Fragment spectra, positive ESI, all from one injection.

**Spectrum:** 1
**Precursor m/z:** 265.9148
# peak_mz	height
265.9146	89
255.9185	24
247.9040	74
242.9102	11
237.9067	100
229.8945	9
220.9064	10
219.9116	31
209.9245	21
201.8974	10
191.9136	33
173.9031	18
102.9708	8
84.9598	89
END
Reads as inorganic or metal-containing ion. (p = 0.65). Eluted at 43 s.

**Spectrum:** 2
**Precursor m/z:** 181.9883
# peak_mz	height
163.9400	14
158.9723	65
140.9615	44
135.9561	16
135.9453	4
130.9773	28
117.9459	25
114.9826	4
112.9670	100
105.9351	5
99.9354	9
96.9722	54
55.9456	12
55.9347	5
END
Reads as inorganic or metal-containing ion. (p = 0.80). Eluted at 43 s.

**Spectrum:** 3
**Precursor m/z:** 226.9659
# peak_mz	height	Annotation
226.9656	29	precursor
208.9549	100	C3H6NaO5S2+ (loss of H2O)
190.9440	14
152.9652	1
84.9597	2
END
Likely Eprodisate, O=S(=O)(O)CCCS(=O)(=O)O (C3H8O6S2, [M+Na]+). (p = 0.75). Eluted at 42 s.
Chance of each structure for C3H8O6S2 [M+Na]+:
- Eprodisate, O=S(=O)(O)CCCS(=O)(=O)O 0.75
- not listed 0.25

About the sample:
Organism listed for the study: Cyanobacteria
Acquired on: Q Exactive
Study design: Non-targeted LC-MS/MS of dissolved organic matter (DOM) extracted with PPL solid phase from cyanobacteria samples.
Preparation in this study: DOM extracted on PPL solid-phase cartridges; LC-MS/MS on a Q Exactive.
Material: dissolved organic matter PPL extract
Extract: PPL solid phase extraction
Data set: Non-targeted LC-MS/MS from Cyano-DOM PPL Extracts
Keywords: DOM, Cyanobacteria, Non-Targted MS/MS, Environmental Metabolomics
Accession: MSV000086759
